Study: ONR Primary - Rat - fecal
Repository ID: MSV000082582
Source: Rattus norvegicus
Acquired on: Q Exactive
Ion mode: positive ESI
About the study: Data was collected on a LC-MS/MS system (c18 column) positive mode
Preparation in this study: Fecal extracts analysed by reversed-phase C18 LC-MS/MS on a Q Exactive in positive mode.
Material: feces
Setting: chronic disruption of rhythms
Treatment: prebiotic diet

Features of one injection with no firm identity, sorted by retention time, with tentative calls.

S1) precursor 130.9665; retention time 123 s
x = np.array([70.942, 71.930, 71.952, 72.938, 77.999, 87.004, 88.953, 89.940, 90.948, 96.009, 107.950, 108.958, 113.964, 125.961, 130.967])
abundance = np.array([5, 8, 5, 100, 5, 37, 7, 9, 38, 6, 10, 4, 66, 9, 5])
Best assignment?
Likely inorganic or metal-containing ion. Confidence 0.80.

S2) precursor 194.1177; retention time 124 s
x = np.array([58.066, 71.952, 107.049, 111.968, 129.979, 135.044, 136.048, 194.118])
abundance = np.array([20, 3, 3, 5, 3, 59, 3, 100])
assignment = ["C3H8N+ loss of C8H8O2", "", "C7H7O+ loss of C4H9NO", "", "", "C8H7O2+ loss of C3H9N", "", "C11H16NO2+ (precursor)"]
Annotation?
[M]+ of C11H16NO2; a weak lead is (4-carboxyphenyl)methyl-trimethylazanium, C[N+](C)(C)Cc1ccc(C(=O)O)cc1 or something close to it. Confidence 0.52.
Candidates for C11H16NO2 [M]+, with the chance of each: (4-carboxyphenyl)methyl-trimethylazanium, C[N+](C)(C)Cc1ccc(C(=O)O)cc1 (0.48); (3-carboxyphenyl)methyl-trimethylazanium, C[N+](C)(C)Cc1cccc(C(=O)O)c1 (0.06); not listed (0.46)

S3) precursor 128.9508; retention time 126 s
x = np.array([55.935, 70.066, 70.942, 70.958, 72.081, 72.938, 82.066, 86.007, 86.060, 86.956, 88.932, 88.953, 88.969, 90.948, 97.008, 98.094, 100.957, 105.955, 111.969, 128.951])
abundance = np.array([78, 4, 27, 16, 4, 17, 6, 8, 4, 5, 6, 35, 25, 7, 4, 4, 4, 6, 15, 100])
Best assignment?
Likely inorganic or metal-containing ion. Confidence 0.80.

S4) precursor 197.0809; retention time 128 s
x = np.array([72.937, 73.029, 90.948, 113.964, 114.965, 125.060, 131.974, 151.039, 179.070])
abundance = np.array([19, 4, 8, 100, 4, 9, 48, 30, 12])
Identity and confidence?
C10H13O4+; most likely C10H12O4 as [M+H]+. No structure assigned. Much of the strong signal is not assigned to this ion.

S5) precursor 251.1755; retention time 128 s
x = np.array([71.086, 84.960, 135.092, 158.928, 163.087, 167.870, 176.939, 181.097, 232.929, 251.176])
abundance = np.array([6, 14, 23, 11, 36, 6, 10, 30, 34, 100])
assignment = ["C5H11+ loss of C9H12N2O2", "", "C8H11N2+ loss of C6H12O2", "", "C9H11N2O+ loss of C5H12O", "", "", "C9H13N2O2+ loss of C5H10", "", "C14H23N2O2+ (precursor)"]
What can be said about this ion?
C14H23N2O2+; most likely C14H22N2O2 as [M+H]+. No structure assigned. Likely class: Benzene and substituted derivatives. Confidence 0.89.

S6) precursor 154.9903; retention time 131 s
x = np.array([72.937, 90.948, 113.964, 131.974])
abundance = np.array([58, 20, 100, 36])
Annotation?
Likely inorganic or metal-containing ion. Confidence 0.80.

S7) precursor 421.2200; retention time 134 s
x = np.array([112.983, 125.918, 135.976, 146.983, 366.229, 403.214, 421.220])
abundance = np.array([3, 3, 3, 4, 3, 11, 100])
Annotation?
Composition C21H34NaO7+; not identified further. A better scan would help confirm this.

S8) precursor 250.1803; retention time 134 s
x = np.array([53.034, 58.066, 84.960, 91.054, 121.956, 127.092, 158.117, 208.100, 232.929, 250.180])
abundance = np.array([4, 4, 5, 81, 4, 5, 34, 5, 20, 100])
assignment = ["", "C3H8N+ loss of C12H16O2", "", "C7H7+ loss of C8H17NO2", "", "", "C8H16NO2+ loss of C7H8", "", "", "C15H24NO2+ (precursor)"]
Annotation?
C15H24NO2+; most likely C15H24NO2 as [M]+. No structure assigned. Likely class: Benzene and substituted derivatives. Confidence 0.88.
Candidates for C15H24NO2 [M]+, with the chance of each: C[N+](C)(CCCCCC(=O)O)Cc1ccccc1 (in silico) (0.23); not listed (0.77)

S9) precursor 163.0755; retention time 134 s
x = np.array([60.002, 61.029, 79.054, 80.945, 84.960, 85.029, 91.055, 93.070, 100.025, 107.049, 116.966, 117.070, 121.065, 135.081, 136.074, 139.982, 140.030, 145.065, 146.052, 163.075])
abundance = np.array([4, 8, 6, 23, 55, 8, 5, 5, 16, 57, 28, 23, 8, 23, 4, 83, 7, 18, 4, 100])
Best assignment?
Composition C10H11O2+; not identified further.

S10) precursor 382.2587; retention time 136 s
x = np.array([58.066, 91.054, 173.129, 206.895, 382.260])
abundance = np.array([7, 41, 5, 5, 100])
assignment = ["C3H8N+", "C7H7+", "", "", "C21H36NO5+ (precursor)"]
Which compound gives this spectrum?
Tentative composition C21H36NO5+. Confidence 0.76.
Candidates for C21H35NO5 [M+H]+, with the chance of each: CC(C)C(COCc1ccccc1)CC(O)C(CC(CO)C(C)C)[N+](=O)[O-] (0.14); not listed (0.86)

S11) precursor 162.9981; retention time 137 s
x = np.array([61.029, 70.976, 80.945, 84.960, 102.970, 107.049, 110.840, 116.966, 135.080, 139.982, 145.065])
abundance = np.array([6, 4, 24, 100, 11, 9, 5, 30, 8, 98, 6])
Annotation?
Likely inorganic or metal-containing ion. Confidence 0.80.

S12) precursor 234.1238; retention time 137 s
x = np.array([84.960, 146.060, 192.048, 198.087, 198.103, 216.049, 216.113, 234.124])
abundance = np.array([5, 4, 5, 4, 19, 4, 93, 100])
assignment = ["", "C9H8NO+ loss of C3H8N2O", "", "", "C12H12N3+ loss of 2 H2O", "", "C12H14N3O+ loss of H2O", "C12H16N3O2+ (precursor)"]
Identity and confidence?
Tentative composition C12H16N3O2+. Confidence 0.62.

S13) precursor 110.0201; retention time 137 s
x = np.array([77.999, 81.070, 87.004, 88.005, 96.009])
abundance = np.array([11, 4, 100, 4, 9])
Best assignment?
Probably not a sample metabolite as such: magnesium adduct ion, MgC2H4N3O+. A better scan would help confirm this. Confidence 0.90.

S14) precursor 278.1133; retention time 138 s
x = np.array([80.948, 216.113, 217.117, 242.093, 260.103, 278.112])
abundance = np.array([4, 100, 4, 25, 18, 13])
assignment = ["", "C12H14N3O+ loss of CH2O3", "", "C13H12N3O2+ loss of 2 H2O", "C13H14N3O3+ loss of H2O", "C13H16N3O4+ (precursor)"]
Annotation?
C13H16N3O4+; most likely C13H15N3O4 as [M+H]+. No structure assigned. Confidence 0.72.

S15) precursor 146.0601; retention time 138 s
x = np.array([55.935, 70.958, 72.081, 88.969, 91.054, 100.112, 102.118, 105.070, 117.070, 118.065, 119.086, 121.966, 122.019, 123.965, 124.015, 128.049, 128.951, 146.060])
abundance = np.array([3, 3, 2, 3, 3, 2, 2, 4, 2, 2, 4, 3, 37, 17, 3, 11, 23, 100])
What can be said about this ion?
Tentative composition C9H8NO+.

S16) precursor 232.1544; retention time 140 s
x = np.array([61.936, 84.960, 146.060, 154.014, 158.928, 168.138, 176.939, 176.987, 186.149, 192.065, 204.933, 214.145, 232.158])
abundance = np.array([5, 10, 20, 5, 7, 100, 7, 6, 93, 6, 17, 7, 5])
assignment = ["", "", "", "", "", "C10H18NO+ loss of CH2O2 + H2O", "", "", "C10H20NO2+ loss of CH2O2", "", "", "C11H20NO3+ loss of H2O", ""]
What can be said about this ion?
Tentative composition C11H22NO4+. Likely class: Carboxylic acids and derivatives. A better scan would help confirm this. Confidence 0.90.
